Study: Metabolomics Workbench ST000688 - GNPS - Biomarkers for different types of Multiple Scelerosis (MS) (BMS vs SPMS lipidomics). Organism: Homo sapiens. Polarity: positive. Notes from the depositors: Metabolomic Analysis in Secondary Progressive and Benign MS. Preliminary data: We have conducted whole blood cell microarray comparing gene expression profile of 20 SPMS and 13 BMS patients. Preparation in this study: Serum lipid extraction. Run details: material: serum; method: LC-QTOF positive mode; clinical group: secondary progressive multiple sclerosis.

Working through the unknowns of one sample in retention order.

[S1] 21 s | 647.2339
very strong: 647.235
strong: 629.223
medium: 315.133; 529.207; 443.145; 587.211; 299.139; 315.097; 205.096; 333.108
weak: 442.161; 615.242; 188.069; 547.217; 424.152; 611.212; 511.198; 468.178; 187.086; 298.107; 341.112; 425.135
Mass differences fit H2O to 629.223, C2H4O2 to 587.211. Ranked ion formulas (unconfirmed): C33H35N4O10+, score 0.21. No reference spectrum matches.

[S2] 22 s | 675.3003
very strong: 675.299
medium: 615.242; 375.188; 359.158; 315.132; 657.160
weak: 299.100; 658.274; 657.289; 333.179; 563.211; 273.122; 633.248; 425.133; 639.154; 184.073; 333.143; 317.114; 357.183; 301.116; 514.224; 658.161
Mass differences fit NH3 to 658.274, H2O to 657.289. Ranked ion formulas (unconfirmed): C36H43N4O9+, score 0.15; C30H47N2O15+, score 0.12. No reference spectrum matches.

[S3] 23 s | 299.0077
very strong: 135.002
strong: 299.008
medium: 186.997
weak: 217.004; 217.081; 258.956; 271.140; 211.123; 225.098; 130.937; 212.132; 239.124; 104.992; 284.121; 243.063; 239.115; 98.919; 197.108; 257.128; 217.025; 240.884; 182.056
No confident formula. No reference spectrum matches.
